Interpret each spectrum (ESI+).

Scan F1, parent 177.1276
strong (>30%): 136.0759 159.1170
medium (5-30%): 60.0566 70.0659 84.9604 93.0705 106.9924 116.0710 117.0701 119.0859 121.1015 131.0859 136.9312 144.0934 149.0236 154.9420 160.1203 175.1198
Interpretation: Neutral losses: H2O to 159.1170, C2H6O to 131.0859. Small ions: 159.1170 C12H15+, 131.0859 C10H11+, 121.1015 C9H13+, 119.0859 C9H11+, 117.0701 C9H9+, 93.0705 C7H9+. Retention time: 12.1 min.

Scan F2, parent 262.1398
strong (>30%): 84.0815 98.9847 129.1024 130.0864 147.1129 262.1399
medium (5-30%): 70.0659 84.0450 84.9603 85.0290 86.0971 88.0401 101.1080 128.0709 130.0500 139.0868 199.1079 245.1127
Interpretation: Tentatively Alpha-Aspartyl-lysine, NCCCCC(NC(=O)C(N)CC(=O)O)C(=O)O or a related isomer (C10H19N3O5, [M+H]+). Class: Carboxylic acids and derivatives. (p = 0.52). Retention time: 12.1 min.
Structure candidates for C10H19N3O5 [M+H]+, most likely first: Alpha-Aspartyl-lysine, NCCCCC(NC(=O)C(N)CC(=O)O)C(=O)O (12%) | other (88%)
Fragment ions: 70.0659 = C4H8N+ | 84.0450 = C4H6NO+ | 84.0815 = C5H10N+ | 85.0290 = C4H5O2+ | 86.0971 = C5H12N+ | 88.0401 = C3H6NO2+ | 101.1080 = C5H13N2+ | 128.0709 = C6H10NO2+ | 129.1024 = C6H13N2O+ | 130.0500 = C5H8NO3+ | 130.0864 = C6H12NO2+ | 139.0868 = C7H11N2O+ | 147.1129 = C6H15N2O2+ | 199.1079 = C9H15N2O3+ (loss of CH5NO2) | 262.1399 = C10H20N3O5+ (precursor)

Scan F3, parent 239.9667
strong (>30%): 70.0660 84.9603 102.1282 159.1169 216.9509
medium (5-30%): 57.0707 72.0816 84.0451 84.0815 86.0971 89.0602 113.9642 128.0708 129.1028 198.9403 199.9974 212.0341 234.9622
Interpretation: Not annotated. Retention time: 12.1 min.

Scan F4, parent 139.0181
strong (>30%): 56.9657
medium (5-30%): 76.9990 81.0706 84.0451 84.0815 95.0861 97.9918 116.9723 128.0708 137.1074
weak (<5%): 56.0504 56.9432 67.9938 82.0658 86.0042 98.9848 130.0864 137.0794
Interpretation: No annotation. Retention time: 12.2 min.

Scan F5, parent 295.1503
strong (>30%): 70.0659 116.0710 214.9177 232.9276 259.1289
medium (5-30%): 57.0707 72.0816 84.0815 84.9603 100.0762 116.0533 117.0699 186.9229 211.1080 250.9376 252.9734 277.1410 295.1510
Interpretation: C11H23N2O7+; most likely C11H22N2O7 as [M+H]+. No structure assigned. Class: Carboxylic acids and derivatives. A better scan would help confirm this. (p = 0.91). Retention time: 12.2 min.
Fragment ions: 57.0707 = C4H9+ | 70.0659 = C4H8N+ | 72.0816 = C4H10N+ | 84.0815 = C5H10N+ | 100.0762 = C5H10NO+ | 116.0710 = C5H10NO2+ | 117.0699 = C9H9+ | 211.1080 = C10H15N2O3+ (loss of CH8O4) | 259.1289 = C11H19N2O5+ (loss of 2 H2O) | 277.1410 = C11H21N2O6+ (loss of H2O) | 295.1510 = C11H23N2O7+ (precursor)

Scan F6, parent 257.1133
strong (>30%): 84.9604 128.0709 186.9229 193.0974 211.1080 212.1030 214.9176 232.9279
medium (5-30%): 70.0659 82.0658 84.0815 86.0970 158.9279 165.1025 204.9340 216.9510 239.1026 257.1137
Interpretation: C11H17N2O5+; most likely C11H16N2O5 as [M+H]+. No structure assigned. Class: Carboxylic acids and derivatives. (p = 0.73). Retention time: 12.2 min.
Fragment ions: 70.0659 = C4H8N+ | 82.0658 = C5H8N+ | 84.0815 = C5H10N+ | 86.0970 = C5H12N+ | 128.0709 = C6H10NO2+ | 165.1025 = C9H13N2O+ (loss of C2H4O4) | 193.0974 = C10H13N2O2+ (loss of CH2O2 + H2O) | 211.1080 = C10H15N2O3+ (loss of CH2O2) | 239.1026 = C11H15N2O4+ (loss of H2O) | 257.1137 = C11H17N2O5+ (precursor)

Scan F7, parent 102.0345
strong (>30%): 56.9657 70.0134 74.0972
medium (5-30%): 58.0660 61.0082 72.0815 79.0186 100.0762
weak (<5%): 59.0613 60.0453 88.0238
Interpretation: No annotation. Retention time: 12.2 min.

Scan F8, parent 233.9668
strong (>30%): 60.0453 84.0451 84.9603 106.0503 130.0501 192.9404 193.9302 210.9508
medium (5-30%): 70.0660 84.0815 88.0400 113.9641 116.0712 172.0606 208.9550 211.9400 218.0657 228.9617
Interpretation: Not annotated. Retention time: 12.3 min.

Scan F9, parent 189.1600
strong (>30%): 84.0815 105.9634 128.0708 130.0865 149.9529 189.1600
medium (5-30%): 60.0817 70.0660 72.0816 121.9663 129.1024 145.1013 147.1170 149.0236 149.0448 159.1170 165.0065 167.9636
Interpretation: Neutral losses: C3H9N to 130.0865. Small ions: 130.0865 C6H12NO2+, 129.1024 C6H13N2O+, 84.0815 C5H10N+. Retention time: 12.3 min.

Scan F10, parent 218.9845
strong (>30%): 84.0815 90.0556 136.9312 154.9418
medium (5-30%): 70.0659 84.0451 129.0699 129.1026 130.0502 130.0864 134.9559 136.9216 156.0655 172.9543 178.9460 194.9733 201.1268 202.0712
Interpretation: No confident match or formula. Retention time: 12.3 min.

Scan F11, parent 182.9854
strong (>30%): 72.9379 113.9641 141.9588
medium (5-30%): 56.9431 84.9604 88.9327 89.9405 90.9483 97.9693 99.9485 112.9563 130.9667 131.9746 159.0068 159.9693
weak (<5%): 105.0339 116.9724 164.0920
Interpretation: Reads as inorganic or metal-containing ion. (p = 0.80). Retention time: 12.3 min.

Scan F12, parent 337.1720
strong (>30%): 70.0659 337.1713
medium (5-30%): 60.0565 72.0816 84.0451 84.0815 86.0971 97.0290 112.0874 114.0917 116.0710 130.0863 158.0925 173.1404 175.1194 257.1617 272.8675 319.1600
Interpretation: Best ion formula, uncertain: C12H25N4O7+. Another ion of the same compound would help confirm this. (p = 0.89). Retention time: 12.3 min.
Fragment ions: 70.0659 = C4H8N+ | 72.0816 = C4H10N+ | 84.0451 = C4H6NO+ | 84.0815 = C5H10N+ | 86.0971 = C5H12N+ | 97.0290 = C5H5O2+ | 112.0874 = C5H10N3+ | 114.0917 = C6H12NO+ | 116.0710 = C5H10NO2+ | 130.0863 = C6H12NO2+ | 158.0925 = C6H12N3O2+ | 173.1404 = C7H17N4O+ | 175.1194 = C6H15N4O2+ | 257.1617 = C11H21N4O3+ (loss of CH4O4) | 337.1713 = C12H25N4O7+ (precursor)

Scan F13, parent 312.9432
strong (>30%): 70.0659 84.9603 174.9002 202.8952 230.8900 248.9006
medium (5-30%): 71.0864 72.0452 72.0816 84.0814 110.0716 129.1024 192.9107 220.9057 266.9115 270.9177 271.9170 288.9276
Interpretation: Small ions: 110.0716 C5H8N3+, 84.0814 C5H10N+. Retention time: 12.4 min.

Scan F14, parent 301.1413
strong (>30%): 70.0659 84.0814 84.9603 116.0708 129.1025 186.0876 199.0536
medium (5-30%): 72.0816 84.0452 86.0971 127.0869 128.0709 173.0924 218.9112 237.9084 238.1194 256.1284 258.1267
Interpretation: Small ions: 173.0924 C7H13N2O3+, 129.1025 C6H13N2O+, 128.0709 C6H10NO2+, 127.0869 C6H11N2O+, 116.0708 C5H10NO2+, 86.0971 C5H12N+, 84.0814 C5H10N+. Retention time: 12.4 min.

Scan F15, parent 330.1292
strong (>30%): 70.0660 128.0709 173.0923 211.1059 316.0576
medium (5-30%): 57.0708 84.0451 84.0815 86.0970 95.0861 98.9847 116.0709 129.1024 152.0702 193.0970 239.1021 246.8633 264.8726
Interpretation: Small ions: 173.0923 C7H13N2O3+, 129.1024 C6H13N2O+, 128.0709 C6H10NO2+, 116.0709 C5H10NO2+, 95.0861 C7H11+, 86.0970 C5H12N+, 84.0815 C5H10N+, 84.0451 C4H6NO+. Retention time: 12.4 min.

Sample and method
Organism: Streptomyces nojiriensis
Mass spectrometer: Q Exactive HF
Strain: JCM 3382
Material: culture extract
Genotype: wild type
Genome: CP071139
Project: LC-MS/MS analaysis of Streptomyces nojiriensis JCM 3382 for secondary metabolite screening
Repository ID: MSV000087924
